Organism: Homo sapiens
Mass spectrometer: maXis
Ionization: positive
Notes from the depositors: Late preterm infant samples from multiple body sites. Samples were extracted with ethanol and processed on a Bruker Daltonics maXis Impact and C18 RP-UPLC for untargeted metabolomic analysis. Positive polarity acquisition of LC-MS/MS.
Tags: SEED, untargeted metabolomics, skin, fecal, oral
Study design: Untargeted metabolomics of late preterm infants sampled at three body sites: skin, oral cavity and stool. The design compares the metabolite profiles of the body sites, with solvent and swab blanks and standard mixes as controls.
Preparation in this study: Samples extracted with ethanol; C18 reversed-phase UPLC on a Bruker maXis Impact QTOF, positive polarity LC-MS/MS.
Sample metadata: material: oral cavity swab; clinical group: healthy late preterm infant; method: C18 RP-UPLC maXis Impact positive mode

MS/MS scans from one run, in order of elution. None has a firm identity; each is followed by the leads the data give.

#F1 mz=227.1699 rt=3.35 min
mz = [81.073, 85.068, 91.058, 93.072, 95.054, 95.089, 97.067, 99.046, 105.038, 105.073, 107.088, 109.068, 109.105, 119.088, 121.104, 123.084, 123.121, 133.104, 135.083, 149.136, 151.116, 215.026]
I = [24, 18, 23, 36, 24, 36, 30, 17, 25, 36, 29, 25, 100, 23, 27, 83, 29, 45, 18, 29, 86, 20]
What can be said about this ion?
No formula scored well. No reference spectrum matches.

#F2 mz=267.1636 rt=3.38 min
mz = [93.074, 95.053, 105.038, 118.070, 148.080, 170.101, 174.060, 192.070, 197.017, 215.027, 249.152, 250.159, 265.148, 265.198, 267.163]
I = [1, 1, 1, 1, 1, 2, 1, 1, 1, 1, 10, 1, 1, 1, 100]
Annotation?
Losses from the precursor: H2O to 249.152. Ranked ion formulas (unconfirmed): C12H27O4S+ (42% of fragment height). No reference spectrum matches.

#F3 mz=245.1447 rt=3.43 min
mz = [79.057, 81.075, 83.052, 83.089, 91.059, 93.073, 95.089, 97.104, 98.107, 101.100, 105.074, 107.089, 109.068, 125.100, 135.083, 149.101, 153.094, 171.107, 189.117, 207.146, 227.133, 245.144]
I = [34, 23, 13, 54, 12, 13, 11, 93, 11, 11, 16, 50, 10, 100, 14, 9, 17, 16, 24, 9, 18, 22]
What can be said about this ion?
Losses from the precursor: H2O to 227.133. No formula scored well. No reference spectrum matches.

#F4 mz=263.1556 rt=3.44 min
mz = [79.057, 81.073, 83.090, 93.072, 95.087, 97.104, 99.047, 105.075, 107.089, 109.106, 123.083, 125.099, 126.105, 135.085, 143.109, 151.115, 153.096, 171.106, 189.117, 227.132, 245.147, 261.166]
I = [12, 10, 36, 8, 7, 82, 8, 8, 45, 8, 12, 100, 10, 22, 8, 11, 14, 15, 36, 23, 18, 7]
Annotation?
Losses from the precursor: H2O to 245.147, 2 H2O to 227.132. Low-mass fragments fit 95.087 C7H11+, 93.072 C7H9+. No formula scored well. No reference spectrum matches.

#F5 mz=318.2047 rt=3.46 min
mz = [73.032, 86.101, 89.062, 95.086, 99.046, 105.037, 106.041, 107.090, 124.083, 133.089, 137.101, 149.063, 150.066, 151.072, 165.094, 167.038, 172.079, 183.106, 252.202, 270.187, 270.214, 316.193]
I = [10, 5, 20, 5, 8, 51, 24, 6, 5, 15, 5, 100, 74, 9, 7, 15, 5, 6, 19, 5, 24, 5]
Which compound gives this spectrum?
Composition C19H28NO3+; not identified further. Much of the strong signal is not assigned to this ion.

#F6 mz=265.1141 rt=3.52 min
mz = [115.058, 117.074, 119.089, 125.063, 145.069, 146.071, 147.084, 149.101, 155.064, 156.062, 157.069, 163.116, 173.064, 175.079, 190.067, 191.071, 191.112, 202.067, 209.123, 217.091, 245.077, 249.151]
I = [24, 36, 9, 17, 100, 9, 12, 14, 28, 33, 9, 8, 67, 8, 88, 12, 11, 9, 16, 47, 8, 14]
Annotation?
Losses from the precursor: C2H2O3 to 191.112. No formula scored well. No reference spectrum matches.

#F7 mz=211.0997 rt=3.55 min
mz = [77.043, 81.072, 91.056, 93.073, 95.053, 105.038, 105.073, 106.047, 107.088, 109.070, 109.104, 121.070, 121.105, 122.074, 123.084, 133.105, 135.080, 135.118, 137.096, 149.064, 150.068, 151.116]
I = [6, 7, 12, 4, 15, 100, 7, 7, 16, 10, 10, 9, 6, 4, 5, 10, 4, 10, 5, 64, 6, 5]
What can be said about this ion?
Low-mass fragments fit 135.118 C10H15+, 81.072 C6H9+. Ranked ion formulas (unconfirmed): C8H19O4S+ (51% of fragment height). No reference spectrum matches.

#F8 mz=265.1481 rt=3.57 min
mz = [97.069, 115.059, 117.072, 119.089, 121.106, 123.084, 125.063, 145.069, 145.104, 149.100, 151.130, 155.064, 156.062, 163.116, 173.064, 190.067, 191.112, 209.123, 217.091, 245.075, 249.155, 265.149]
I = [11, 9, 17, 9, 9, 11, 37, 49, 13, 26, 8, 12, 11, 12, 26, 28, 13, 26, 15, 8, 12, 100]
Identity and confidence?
Losses from the precursor: C6H10O4 to 119.089. No formula scored well. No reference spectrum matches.

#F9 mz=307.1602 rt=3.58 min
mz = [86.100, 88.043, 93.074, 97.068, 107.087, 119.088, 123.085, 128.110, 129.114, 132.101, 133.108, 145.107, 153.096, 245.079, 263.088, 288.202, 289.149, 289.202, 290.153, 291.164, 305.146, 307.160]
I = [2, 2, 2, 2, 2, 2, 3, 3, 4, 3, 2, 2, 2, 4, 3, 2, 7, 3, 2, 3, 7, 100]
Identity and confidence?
Losses from the precursor: H2O to 289.149, C6H10O5 to 145.107. Low-mass fragments fit 107.087 C8H11+. No formula scored well. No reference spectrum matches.

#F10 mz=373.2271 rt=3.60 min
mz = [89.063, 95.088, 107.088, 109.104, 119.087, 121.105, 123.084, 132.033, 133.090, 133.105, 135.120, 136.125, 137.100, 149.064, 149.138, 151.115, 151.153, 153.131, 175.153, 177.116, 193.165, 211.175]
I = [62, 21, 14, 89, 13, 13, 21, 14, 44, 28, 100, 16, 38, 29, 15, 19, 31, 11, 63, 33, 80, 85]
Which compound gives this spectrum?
Losses from the precursor: C6H10O5 to 211.175, C6H12O6 to 193.165. Low-mass fragments fit 149.138 C5H17N4O+. No formula scored well. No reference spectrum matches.

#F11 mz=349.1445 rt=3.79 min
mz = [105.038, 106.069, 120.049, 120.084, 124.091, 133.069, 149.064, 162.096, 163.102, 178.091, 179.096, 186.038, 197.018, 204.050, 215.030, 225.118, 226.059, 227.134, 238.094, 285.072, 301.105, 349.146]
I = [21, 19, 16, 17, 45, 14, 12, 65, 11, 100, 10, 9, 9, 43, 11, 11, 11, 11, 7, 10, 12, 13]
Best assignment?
Best ion formula, uncertain: C20H22NaO4+. This ion alone may not settle the call. Much of the strong signal is not assigned to this ion.

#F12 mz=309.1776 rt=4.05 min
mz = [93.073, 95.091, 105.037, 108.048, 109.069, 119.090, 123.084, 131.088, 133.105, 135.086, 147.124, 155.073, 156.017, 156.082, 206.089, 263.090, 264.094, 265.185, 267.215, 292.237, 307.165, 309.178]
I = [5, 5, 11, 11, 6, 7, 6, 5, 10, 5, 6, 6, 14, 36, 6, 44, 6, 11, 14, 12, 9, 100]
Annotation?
Losses from the precursor: C6H10O5 to 147.124. Low-mass fragments fit 147.124 C5H15N4O+. No formula scored well. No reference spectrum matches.

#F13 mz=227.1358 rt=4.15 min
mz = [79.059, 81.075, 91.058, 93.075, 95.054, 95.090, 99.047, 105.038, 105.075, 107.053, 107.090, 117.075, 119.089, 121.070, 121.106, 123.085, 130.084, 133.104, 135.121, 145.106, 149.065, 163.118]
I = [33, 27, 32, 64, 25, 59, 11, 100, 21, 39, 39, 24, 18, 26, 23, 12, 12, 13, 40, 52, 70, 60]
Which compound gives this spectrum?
Losses from the precursor: CH2O2 + H2O to 163.118. No formula scored well. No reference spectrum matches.

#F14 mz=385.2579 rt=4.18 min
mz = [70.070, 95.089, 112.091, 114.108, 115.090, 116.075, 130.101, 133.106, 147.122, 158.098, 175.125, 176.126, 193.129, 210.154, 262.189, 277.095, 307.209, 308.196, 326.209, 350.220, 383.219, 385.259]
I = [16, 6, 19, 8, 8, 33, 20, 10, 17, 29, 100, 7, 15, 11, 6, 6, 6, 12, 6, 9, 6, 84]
ion = ["", "", "", "", "", "", "", "", "", "C11H12N+", "C11H15N2+", "", "C6H17N4O3+", "", "", "", "C11H27N6O4+", "C16H26N3O3+", "C16H28N3O4+", "C17H28N5O3+", "", "C17H33N6O4+ precursor"]
Annotation?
C17H33N6O4+; most likely C17H32N6O4 as [M+H]+. No structure assigned. This scan alone may not settle the call.

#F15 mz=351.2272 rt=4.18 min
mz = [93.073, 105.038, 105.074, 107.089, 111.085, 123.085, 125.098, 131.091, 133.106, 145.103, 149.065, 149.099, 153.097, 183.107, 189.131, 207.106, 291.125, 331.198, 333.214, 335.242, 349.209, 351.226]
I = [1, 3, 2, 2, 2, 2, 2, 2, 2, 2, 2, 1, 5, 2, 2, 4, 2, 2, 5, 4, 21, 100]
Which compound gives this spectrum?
Best ion formula, uncertain: C19H31N2O4+. This ion alone may not settle the call.
